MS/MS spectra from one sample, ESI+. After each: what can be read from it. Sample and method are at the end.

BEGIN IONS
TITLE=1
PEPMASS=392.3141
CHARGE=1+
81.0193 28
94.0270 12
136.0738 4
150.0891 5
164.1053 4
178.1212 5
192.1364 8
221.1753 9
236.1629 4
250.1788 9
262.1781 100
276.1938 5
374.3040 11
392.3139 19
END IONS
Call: Losses from the precursor: H2O to 374.3040. Formula candidates: C22H43NNaO3+ 0.18. Retention 1.0 min.

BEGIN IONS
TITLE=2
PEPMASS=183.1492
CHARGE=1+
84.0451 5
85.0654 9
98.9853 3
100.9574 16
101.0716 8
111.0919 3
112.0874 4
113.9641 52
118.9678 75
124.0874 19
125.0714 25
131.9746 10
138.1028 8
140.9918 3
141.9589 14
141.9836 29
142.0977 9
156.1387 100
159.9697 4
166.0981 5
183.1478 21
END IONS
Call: Best ion formula, uncertain: C10H19N2O+. Retention 0.7 min.

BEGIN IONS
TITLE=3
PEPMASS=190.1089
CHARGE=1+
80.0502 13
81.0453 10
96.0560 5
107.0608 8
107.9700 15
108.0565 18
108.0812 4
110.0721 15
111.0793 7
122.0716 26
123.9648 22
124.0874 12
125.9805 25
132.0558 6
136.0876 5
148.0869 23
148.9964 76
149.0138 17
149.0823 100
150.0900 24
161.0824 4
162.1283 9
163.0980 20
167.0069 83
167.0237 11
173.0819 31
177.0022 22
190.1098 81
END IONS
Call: Composition C9H12N5+; not identified further. This scan alone may not settle the call. Retention 0.7 min.

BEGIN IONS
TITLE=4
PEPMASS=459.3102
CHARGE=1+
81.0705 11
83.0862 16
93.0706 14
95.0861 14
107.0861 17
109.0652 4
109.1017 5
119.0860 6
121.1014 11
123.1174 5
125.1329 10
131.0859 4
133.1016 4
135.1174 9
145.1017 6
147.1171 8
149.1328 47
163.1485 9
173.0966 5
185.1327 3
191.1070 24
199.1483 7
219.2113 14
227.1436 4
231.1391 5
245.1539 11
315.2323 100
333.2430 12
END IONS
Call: [M+H]+ of C28H42O5; a weak lead is Chaxine B, CC(C)C(C)C=CC(C)C1CCC2C(=CC(=O)OC3(C)CCC(O)CC3=O)C(=O)CCC21C or something close to it. Likely class: Prenol lipids. Confidence 0.50. Retention 1.0 min.
Assigned peaks: 81.0705 C6H9+; 83.0862 C6H11+; 93.0706 C7H9+; 95.0861 C7H11+; 107.0861 C8H11+; 109.1017 C8H13+; 119.0860 C9H11+; 121.1014 C9H13+; 123.1174 C9H15+; 125.1329 C9H17+; 131.0859 C10H11+; 135.1174 C10H15+; 145.1017 C11H13+; 147.1171 C11H15+; 149.1328 C11H17+; 163.1485 C12H19+; 173.0966 C12H13O+; 191.1070 C12H15O2+; 199.1483 C15H19+; 219.2113 C16H27+; 227.1436 C16H19O+; 231.1391 C15H19O2+; 245.1539 C16H21O2+; 315.2323 C21H31O2+; 333.2430 C21H33O3+
Possible structures for C28H42O5 [M+H]+ (probability): Chaxine B, CC(C)C(C)C=CC(C)C1CCC2C(=CC(=O)OC3(C)CCC(O)CC3=O)C(=O)CCC21C: 0.23; CC(C)C(C)C=CC(C)C1CCC2C(=CC(=O)OC3CCC(C)(O)C(=O)C3)C(=O)CCC21C: 0.16; something else: 0.61

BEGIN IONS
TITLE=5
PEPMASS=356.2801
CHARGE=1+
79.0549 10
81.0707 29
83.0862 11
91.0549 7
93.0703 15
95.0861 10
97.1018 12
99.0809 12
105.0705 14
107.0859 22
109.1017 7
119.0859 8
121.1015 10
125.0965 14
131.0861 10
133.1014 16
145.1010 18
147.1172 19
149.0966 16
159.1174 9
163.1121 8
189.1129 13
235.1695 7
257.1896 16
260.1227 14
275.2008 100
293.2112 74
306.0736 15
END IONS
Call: C20H38NO4+; most likely C20H34O4 as [M+NH4]+. No structure assigned. Confidence 0.78. Retention 0.7 min.
Assigned peaks: 79.0549 C6H7+; 81.0707 C6H9+; 83.0862 C6H11+; 91.0549 C7H7+; 93.0703 C7H9+; 95.0861 C7H11+; 97.1018 C7H13+; 99.0809 C6H11O+; 105.0705 C8H9+; 107.0859 C8H11+; 109.1017 C8H13+; 119.0859 C9H11+; 121.1015 C9H13+; 125.0965 C8H13O+; 131.0861 C10H11+; 133.1014 C10H13+; 145.1010 C11H13+; 147.1172 C11H15+; 149.0966 C10H13O+; 159.1174 C12H15+; 163.1121 C11H15O+; 189.1129 C9H17O4+; 275.2008 C18H27O2+ (C2H11NO2 lost)

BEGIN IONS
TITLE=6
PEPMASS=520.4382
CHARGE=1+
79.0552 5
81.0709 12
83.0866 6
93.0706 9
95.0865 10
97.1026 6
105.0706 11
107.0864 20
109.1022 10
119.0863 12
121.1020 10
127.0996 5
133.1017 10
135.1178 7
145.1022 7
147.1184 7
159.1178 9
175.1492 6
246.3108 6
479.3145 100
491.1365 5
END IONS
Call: No annotation. Retention 1.0 min.

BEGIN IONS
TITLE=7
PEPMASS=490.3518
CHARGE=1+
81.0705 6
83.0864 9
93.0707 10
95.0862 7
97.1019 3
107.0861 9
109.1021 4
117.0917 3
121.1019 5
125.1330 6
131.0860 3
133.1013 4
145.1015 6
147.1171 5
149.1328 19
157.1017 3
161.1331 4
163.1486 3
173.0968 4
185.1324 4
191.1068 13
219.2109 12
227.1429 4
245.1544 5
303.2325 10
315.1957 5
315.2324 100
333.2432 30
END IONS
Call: Formula candidates: C29H48NO5+ 0.19. Retention 1.1 min.

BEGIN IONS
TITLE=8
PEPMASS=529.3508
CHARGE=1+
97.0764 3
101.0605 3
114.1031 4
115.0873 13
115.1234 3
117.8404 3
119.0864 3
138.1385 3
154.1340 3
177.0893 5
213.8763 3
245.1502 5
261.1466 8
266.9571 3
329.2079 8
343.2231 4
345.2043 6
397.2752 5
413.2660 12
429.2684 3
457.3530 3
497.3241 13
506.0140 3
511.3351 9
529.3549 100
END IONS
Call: Best ion formula, uncertain: C30H50NaO6+. Retention 0.8 min.

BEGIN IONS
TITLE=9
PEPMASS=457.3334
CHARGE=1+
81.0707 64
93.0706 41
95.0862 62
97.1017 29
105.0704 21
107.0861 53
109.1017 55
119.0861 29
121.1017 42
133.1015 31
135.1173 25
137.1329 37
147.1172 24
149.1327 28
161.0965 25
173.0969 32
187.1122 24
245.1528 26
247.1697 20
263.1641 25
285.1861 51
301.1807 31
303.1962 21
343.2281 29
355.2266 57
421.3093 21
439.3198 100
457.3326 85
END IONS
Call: Composition C29H45O4+; not identified further. Confidence 0.98. Retention 0.8 min.
Assigned peaks: 81.0707 C6H9+; 93.0706 C7H9+; 95.0862 C7H11+; 97.1017 C7H13+; 105.0704 C8H9+; 107.0861 C8H11+; 109.1017 C8H13+; 119.0861 C9H11+; 121.1017 C9H13+; 133.1015 C10H13+; 135.1173 C10H15+; 137.1329 C10H17+; 147.1172 C11H15+; 149.1327 C11H17+; 161.0965 C11H13O+; 173.0969 C12H13O+; 187.1122 C13H15O+; 247.1697 C16H23O2+; 285.1861 C19H25O2+; 301.1807 C19H25O3+; 303.1962 C19H27O3+; 343.2281 C22H31O3+; 457.3326 C29H45O4+ precursor

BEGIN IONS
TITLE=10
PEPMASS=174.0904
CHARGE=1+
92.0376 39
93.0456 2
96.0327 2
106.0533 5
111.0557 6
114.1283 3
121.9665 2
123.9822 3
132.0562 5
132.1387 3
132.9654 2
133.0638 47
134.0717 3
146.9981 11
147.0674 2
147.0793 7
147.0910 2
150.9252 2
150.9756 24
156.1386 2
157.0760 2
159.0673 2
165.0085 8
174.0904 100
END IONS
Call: Losses from the precursor: HCN to 147.0793. Retention 1.1 min.

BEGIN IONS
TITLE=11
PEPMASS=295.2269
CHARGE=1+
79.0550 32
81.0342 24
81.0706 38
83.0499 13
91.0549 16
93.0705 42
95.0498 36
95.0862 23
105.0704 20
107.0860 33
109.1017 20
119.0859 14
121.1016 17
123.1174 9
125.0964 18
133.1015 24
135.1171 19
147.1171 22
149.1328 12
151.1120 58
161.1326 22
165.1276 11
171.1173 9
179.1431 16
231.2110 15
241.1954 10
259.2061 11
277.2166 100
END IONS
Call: Tentatively the lipid FA 18:3;O (C18H30O3, [M+H]+). Confidence 0.55. Retention 0.9 min.
Assigned peaks: 79.0550 C6H7+; 81.0342 C5H5O+; 81.0706 C6H9+; 83.0499 C5H7O+; 91.0549 C7H7+; 93.0705 C7H9+; 95.0498 C6H7O+; 95.0862 C7H11+; 105.0704 C8H9+; 107.0860 C8H11+; 109.1017 C8H13+; 119.0859 C9H11+; 121.1016 C9H13+; 123.1174 C9H15+; 125.0964 C8H13O+; 133.1015 C10H13+; 135.1171 C10H15+; 147.1171 C11H15+; 149.1328 C11H17+; 151.1120 C10H15O+; 161.1326 C12H17+; 165.1276 C11H17O+; 179.1431 C12H19O+; 231.2110 C17H27+ (CH2O2 + H2O lost); 241.1954 C18H25+ (3 H2O lost); 259.2061 C18H27O+ (2 H2O lost); 277.2166 C18H29O2+ (H2O lost)

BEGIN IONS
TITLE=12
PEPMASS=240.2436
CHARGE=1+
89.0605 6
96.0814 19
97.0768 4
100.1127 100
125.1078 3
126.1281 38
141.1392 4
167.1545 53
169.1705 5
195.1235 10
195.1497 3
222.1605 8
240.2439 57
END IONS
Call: C14H30N3+; most likely C14H29N3 as [M+H]+. No structure assigned. Confidence 0.75. Retention 0.3 min.
Assigned peaks: 96.0814 C6H10N+; 97.0768 C5H9N2+; 100.1127 C6H14N+; 126.1281 C8H16N+; 167.1545 C10H19N2+ (C4H11N lost); 169.1705 C10H21N2+ (C4H9N lost); 240.2439 C14H30N3+ precursor

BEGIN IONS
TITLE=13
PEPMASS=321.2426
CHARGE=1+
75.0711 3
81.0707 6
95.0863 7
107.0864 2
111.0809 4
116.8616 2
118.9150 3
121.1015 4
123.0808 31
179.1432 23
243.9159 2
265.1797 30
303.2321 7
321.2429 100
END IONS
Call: C20H33O3+; most likely C20H32O3 as [M+H]+. No structure assigned. This scan alone may not settle the call. Confidence 0.79. Retention 1.0 min.
Assigned peaks: 81.0707 C6H9+; 95.0863 C7H11+; 107.0864 C8H11+; 111.0809 C7H11O+; 121.1015 C9H13+; 123.0808 C8H11O+; 179.1432 C12H19O+; 321.2429 C20H33O3+ precursor

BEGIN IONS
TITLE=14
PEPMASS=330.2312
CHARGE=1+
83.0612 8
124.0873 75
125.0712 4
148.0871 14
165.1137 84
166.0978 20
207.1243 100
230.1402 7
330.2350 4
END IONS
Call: Not annotated. Retention 0.7 min.

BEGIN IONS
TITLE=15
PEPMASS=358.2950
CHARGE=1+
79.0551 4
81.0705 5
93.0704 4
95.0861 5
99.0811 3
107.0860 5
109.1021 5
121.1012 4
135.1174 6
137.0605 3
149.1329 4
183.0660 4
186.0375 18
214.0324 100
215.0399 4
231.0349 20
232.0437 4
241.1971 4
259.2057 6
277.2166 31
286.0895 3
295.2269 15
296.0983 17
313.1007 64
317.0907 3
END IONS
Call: No confident match or formula. Retention 0.8 min.

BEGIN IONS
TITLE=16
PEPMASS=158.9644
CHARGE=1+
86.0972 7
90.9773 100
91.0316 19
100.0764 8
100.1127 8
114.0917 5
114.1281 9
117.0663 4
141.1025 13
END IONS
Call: Unassigned. Retention 0.5 min.

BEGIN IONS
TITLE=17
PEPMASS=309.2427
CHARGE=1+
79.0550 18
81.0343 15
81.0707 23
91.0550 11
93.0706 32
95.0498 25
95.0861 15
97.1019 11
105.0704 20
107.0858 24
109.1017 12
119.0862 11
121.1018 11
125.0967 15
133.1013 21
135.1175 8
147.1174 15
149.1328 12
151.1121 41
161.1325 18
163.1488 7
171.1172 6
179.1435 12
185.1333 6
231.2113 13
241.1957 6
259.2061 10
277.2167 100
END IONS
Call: Probably FA 18:3;O methyl ester, C19H32O3, as [M+H]+. Confidence 0.75. Retention 1.0 min.
Assigned peaks: 79.0550 C6H7+; 81.0343 C5H5O+; 81.0707 C6H9+; 91.0550 C7H7+; 93.0706 C7H9+; 95.0498 C6H7O+; 95.0861 C7H11+; 97.1019 C7H13+; 105.0704 C8H9+; 107.0858 C8H11+; 109.1017 C8H13+; 119.0862 C9H11+; 121.1018 C9H13+; 125.0967 C8H13O+; 133.1013 C10H13+; 135.1175 C10H15+; 147.1174 C11H15+; 149.1328 C11H17+; 151.1121 C10H15O+; 161.1325 C12H17+; 163.1488 C12H19+; 179.1435 C12H19O+; 231.2113 C17H27+ (C2H6O3 lost); 241.1957 C18H25+ (CH8O3 lost); 259.2061 C18H27O+ (CH6O2 lost); 277.2167 C18H29O2+ (CH4O lost)

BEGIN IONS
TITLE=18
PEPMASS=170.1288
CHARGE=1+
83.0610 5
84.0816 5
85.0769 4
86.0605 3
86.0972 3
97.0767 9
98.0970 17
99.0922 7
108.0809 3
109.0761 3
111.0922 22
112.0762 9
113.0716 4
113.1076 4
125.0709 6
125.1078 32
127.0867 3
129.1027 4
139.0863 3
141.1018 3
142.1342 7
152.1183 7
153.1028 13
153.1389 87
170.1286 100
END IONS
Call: C8H16N3O+; most likely C8H15N3O as [M+H]+. No structure assigned. Confidence 0.78. Retention 0.3 min.
Assigned peaks: 83.0610 C4H7N2+ (C4H9NO lost); 84.0816 C5H10N+ (C3H6N2O lost); 85.0769 C4H9N2+ (C4H7NO lost); 97.0767 C5H9N2+ (C3H7NO lost); 98.0970 C6H12N+ (C2H4N2O lost); 99.0922 C5H11N2+ (C3H5NO lost); 111.0922 C6H11N2+ (C2H5NO lost); 112.0762 C6H10NO+ (C2H6N2 lost); 113.0716 C5H9N2O+ (C3H7N lost); 113.1076 C6H13N2+ (C2H3NO lost); 125.0709 C6H9N2O+ (C2H7N lost); 125.1078 C7H13N2+ (CH3NO lost); 129.1027 C6H13N2O+ (C2H3N lost); 142.1342 C7H16N3+ (CO lost); 152.1183 C8H14N3+ (H2O lost); 153.1028 C8H13N2O+ (NH3 lost); 170.1286 C8H16N3O+ precursor

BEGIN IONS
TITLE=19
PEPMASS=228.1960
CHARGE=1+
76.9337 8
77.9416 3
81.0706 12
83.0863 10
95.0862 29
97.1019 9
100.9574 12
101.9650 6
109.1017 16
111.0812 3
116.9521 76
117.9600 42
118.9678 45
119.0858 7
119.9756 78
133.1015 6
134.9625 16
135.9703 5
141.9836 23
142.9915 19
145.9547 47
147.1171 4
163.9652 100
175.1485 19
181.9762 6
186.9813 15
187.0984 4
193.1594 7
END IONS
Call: Best ion formula, uncertain: C13H26NO2+. Some main peaks are unassigned, so the spectrum may be mixed. Retention 1.0 min.

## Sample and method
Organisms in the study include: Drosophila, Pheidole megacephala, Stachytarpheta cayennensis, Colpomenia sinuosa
Instrument: Q Exactive
Method: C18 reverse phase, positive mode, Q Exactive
Latitude and longitude as deposited: 21.63 N, 158.04 W
Extract: methanol-water (7:3)
Project: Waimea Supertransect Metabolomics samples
